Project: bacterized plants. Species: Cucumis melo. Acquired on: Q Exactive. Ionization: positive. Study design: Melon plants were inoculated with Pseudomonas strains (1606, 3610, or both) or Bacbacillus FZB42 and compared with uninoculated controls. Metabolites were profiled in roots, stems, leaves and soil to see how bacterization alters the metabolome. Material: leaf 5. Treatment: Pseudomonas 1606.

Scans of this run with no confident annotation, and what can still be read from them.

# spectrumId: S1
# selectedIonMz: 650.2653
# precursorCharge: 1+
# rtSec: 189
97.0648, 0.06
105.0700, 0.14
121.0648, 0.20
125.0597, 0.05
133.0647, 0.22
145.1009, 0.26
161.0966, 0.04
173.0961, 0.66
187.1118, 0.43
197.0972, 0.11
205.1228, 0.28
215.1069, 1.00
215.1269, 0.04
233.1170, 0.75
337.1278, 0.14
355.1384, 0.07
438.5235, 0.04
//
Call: Ranked ion formulas (unconfirmed): C28H44NO16+ (score 0.83, explains 86%). The first would be C28H40O16 as [M+NH4]+. Under C28H44NO16+: fragments: 355.1384 C17H23O8+, 337.1278 C17H21O7+, 233.1170 C14H17O3+, 215.1269 C11H19O4+, 215.1069 C14H15O2+, 205.1228 C13H17O2+, 187.1118 C13H15O+, 173.0961 C12H13O+, 161.0966 C11H13O+, 145.1009 C11H13+, 133.0647 C9H9O+, 125.0597 C7H9O2+, 121.0648 C8H9O+, 105.0700 C8H9+, 97.0648 C6H9O+.

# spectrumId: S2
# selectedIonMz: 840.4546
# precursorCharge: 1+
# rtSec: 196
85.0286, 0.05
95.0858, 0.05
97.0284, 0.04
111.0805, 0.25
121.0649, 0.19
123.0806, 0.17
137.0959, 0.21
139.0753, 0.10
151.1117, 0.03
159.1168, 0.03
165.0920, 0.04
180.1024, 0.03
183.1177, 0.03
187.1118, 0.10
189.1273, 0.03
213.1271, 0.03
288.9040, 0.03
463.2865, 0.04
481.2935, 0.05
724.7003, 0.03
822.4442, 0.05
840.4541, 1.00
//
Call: Losses from the precursor: H2O to 822.4442. Low-mass fragments fit 159.1168 C12H15+, 151.1117 C10H15O+, 137.0959 C9H13O+, 123.0806 C8H11O+, 121.0649 C8H9O+, 111.0805 C7H11O+, 97.0284 C5H5O2+, 95.0858 C7H11+, 85.0286 C4H5O2+.

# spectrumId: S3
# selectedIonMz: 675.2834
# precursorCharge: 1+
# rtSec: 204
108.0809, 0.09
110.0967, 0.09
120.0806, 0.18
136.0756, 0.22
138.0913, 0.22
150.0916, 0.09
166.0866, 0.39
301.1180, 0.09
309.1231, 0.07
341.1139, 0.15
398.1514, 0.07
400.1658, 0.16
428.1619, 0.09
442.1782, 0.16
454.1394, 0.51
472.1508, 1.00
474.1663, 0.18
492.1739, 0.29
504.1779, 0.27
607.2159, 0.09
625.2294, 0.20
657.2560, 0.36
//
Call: Low-mass fragments fit 166.0866 C9H12NO2+, 150.0916 C9H12NO+, 138.0913 C8H12NO+, 136.0756 C8H10NO+, 120.0806 C8H10N+, 110.0967 C7H12N+, 108.0809 C7H10N+. Commonly read as 136.0756 (tyrosine immonium), 120.0806 (phenylalanine immonium), though other structures fit.

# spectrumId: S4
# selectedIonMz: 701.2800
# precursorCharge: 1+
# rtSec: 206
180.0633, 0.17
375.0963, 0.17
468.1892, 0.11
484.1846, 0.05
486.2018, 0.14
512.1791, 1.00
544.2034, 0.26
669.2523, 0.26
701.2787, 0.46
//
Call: Tentatively Hv-NCC-1, COC(=O)C1C(=O)c2c([nH]c(Cc3[nH]c(C=O)c(C)c3CCO)c2C)C1c1[nH]c(CC2NC(=O)C(C(O)CO)=C2C)c(C)c1CCC(=O)O (C35H42N4O10, [M+Na]+). Confidence 0.52.
Structure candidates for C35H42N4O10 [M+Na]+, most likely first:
- Hv-NCC-1, COC(=O)C1C(=O)c2c([nH]c(Cc3[nH]c(C=O)c(C)c3CCO)c2C)C1c1[nH]c(CC2NC(=O)C(C(O)CO)=C2C)c(C)c1CCC(=O)O (0.52)
- something else (0.48)
Peak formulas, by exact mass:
- 701.2787 = C35H42N4NaO10+ precursor
- 669.2523 = C34H38N4NaO9+ (loss of CH4O)
- 512.1791 = C27H27N3NaO6+
- 484.1846 = C26H27N3NaO5+
- 468.1892 = C26H27N3NaO4+
- 180.0633 = C7H11NNaO3+

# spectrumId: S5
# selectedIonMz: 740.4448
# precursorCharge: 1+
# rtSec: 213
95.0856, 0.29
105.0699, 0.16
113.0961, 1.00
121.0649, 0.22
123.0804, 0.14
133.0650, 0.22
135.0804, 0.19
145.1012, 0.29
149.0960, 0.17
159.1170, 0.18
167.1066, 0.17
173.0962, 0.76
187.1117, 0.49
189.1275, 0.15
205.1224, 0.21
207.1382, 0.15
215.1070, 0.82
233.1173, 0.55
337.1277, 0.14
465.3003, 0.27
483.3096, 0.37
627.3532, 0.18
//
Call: Low-mass fragments fit 159.1170 C12H15+, 149.0960 C10H13O+, 145.1012 C11H13+, 135.0804 C9H11O+, 123.0804 C8H11O+, 121.0649 C8H9O+, 113.0961 C7H13O+, 105.0699 C8H9+, 95.0856 C7H11+.

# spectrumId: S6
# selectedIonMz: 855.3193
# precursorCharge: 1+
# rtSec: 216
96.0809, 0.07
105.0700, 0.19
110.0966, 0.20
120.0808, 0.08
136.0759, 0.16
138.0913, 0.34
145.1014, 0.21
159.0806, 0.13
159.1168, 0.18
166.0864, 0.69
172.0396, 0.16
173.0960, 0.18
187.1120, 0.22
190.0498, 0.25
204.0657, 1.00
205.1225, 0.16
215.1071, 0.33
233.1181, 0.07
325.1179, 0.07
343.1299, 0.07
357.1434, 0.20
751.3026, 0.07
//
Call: Low-mass fragments fit 159.1168 C12H15+, 145.1014 C11H13+, 138.0913 C8H12NO+, 136.0759 C8H10NO+, 120.0808 C8H10N+, 110.0966 C7H12N+, 105.0700 C8H9+, 96.0809 C6H10N+. Commonly read as 136.0759 (tyrosine immonium), though other structures fit.

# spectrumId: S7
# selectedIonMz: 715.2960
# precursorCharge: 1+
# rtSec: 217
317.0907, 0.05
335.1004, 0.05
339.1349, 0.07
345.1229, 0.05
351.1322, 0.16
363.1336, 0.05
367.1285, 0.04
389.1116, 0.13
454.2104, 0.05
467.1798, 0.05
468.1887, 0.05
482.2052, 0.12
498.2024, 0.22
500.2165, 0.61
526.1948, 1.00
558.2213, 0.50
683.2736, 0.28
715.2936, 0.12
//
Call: C36H44N4NaO10+; most likely C36H44N4O10 as [M+Na]+. No structure assigned. Likely class: Tetrapyrroles and derivatives. Confidence 0.83.
Peak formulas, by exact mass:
- 715.2936 = C36H44N4NaO10+ precursor
- 558.2213 = C29H33N3NaO7+
- 526.1948 = C28H29N3NaO6+
- 498.2024 = C29H28N3O5+
- 482.2052 = C27H29N3NaO4+
- 468.1887 = C26H27N3NaO4+
- 454.2104 = C26H29N3NaO3+
- 389.1116 = C20H18N2NaO5+
- 367.1285 = C20H19N2O5+
- 363.1336 = C21H19N2O4+
- 351.1322 = C18H20N2NaO4+
- 345.1229 = C21H17N2O3+
- 335.1004 = C17H16N2NaO4+
- 317.0907 = C17H14N2NaO3+

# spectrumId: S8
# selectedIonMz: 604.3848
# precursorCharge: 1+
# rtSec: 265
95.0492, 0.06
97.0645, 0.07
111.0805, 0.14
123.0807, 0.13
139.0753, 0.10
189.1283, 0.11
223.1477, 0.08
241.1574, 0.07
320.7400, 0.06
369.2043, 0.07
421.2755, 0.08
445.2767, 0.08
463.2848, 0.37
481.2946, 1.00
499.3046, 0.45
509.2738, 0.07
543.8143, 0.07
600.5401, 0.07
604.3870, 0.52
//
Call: Composition C34H54NO8+; not identified further.

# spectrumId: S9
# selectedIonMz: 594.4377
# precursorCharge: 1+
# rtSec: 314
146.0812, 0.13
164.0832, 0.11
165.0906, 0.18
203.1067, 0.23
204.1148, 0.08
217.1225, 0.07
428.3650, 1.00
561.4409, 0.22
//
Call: Ranked ion formulas (unconfirmed): C34H60NO7+ (score 0.68, explains 92%). Under C34H60NO7+: assigned ions: 217.1225 C14H17O2+, 203.1067 C13H15O2+, 165.0906 C10H13O2+, 146.0812 C6H12NO3+.

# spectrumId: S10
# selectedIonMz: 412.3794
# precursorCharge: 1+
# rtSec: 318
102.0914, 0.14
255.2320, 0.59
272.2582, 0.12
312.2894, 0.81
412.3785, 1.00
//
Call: C25H50NO3+; most likely C25H49NO3 as [M+H]+. No structure assigned. Confidence 0.90.
Structure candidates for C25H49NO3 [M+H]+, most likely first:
- CCCCCCCCCCCCCC(=O)OCCN1C(C)(C)CC(O)CC1(C)C (in silico) (0.18)
- something else (0.82)
Peak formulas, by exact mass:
- 412.3785 = C25H50NO3+ precursor
- 312.2894 = C19H38NO2+
- 272.2582 = C16H34NO2+
- 255.2320 = C16H31O2+
- 102.0914 = C5H12NO+

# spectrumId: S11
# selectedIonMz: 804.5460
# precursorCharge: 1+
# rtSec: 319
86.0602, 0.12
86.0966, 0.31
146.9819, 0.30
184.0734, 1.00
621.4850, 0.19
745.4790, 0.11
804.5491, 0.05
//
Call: Low-mass fragments fit 86.0966 C5H12N+, 86.0602 C4H8NO+.

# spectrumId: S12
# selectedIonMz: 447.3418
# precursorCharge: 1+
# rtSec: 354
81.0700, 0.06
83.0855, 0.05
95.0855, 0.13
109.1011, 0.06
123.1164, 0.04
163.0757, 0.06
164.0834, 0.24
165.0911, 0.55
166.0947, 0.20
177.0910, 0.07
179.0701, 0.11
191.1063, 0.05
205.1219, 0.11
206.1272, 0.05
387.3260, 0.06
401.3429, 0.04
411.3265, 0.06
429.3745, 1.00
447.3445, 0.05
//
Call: Low-mass fragments fit 109.1011 C8H13+, 95.0855 C7H11+, 81.0700 C6H9+.

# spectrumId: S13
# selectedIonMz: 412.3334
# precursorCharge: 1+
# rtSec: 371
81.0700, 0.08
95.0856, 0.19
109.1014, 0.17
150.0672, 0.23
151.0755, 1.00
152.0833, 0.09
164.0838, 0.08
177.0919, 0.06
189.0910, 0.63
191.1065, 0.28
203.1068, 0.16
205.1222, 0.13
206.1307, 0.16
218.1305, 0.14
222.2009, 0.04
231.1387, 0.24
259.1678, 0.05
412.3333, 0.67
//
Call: Low-mass fragments fit 109.1014 C8H13+, 95.0856 C7H11+, 81.0700 C6H9+.

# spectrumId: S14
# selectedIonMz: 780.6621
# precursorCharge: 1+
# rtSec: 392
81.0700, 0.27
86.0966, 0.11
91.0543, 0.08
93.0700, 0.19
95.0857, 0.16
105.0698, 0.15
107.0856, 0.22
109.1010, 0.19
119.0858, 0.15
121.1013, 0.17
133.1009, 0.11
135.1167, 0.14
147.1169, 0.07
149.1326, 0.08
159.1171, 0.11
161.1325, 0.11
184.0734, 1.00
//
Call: Low-mass fragments fit 161.1325 C12H17+, 159.1171 C12H15+, 149.1326 C11H17+, 147.1169 C11H15+, 135.1167 C10H15+, 133.1009 C10H13+, 121.1013 C9H13+, 119.0858 C9H11+, 109.1010 C8H13+, 107.0856 C8H11+, 105.0698 C8H9+, 95.0857 C7H11+, 93.0700 C7H9+, 91.0543 C7H7+, 86.0966 C5H12N+, 81.0700 C6H9+.

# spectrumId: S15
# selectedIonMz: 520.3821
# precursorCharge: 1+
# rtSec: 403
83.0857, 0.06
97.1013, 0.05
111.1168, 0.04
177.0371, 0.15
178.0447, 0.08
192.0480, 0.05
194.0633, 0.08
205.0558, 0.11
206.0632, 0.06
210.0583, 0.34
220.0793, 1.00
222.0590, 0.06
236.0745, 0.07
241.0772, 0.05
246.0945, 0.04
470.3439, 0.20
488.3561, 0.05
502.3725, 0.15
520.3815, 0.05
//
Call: Losses from the precursor: H2O to 502.3725. Ranked ion formulas (unconfirmed): C31H54NO3S+ (score 0.64, explains 100%). The first would be C31H53NO3S as [M+H]+. Under C31H54NO3S+: peaks explained: 502.3725 C31H52NO2S+, 488.3561 C30H50NO2S+, 470.3439 C30H48NOS+, 246.0945 C14H16NOS+, 236.0745 C12H14NO2S+, 222.0590 C11H12NO2S+, 220.0793 C12H14NOS+, 210.0583 C10H12NO2S+, 206.0632 C11H12NOS+, 194.0633 C10H12NOS+, 192.0480 C10H10NOS+, 177.0371 C10H9OS+, 111.1168 C8H15+, 97.1013 C7H13+, 83.0857 C6H11+.

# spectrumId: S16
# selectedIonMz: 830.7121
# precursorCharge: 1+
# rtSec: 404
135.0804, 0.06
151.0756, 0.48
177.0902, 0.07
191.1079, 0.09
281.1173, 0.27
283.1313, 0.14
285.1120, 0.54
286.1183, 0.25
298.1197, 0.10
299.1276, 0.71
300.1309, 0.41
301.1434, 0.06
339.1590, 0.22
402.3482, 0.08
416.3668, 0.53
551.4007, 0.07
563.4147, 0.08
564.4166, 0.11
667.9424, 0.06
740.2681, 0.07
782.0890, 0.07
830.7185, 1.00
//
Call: Low-mass fragments fit 151.0756 C9H11O2+, 135.0804 C9H11O+.

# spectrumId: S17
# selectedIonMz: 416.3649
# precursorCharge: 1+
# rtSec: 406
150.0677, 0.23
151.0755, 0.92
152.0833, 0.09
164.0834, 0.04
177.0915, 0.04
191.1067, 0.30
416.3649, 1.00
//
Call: Ranked ion formulas (unconfirmed): C24H51NO2P+ (score 0.09, explains 94%).

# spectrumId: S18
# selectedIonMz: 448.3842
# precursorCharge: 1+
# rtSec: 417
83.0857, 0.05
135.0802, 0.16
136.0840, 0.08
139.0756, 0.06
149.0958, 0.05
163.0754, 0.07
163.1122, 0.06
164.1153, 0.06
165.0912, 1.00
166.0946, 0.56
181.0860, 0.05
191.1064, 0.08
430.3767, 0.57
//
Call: Low-mass fragments fit 163.1122 C11H15O+, 139.0756 C8H11O2+, 135.0802 C9H11O+.

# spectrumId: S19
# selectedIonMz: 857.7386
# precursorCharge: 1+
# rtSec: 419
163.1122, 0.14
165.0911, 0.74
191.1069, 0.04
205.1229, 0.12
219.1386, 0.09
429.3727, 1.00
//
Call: Best ion formula, uncertain: C58H97O4+. This ion alone may not settle the call. Confidence 0.87.
Peak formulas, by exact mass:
- 429.3727 = C29H49O2+
- 219.1386 = C14H19O2+
- 205.1229 = C13H17O2+
- 191.1069 = C12H15O2+
- 165.0911 = C10H13O2+
- 163.1122 = C11H15O+

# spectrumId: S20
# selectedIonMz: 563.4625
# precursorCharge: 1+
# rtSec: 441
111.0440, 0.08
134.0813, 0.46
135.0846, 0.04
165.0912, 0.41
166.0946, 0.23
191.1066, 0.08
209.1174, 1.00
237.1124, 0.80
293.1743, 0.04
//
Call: Ranked ion formulas (unconfirmed): C30H63N2O7+ (score 0.51, explains 80%). The first would be C30H59NO7 as [M+NH4]+. Under C30H63N2O7+: fragments: 293.1743 C17H25O4+, 237.1124 C13H17O4+, 209.1174 C12H17O3+, 191.1066 C12H15O2+, 165.0912 C10H13O2+, 134.0813 C5H12NO3+, 111.0440 C6H7O2+.

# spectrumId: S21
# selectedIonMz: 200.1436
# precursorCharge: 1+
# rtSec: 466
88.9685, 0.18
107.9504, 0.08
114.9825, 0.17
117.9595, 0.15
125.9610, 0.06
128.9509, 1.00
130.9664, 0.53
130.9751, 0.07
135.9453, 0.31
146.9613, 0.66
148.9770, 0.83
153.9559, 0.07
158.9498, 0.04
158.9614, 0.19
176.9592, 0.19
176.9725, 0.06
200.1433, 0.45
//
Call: Reads as inorganic or metal-containing ion. Confidence 0.80.

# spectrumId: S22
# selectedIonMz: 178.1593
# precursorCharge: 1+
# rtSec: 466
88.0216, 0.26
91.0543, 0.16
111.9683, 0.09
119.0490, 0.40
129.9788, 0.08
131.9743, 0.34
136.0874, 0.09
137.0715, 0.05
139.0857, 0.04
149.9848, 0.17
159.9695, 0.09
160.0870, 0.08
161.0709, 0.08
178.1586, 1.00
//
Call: Low-mass fragments fit 91.0543 C7H7+. Commonly read as 91.0543 (benzyl or tropylium), though other structures fit.
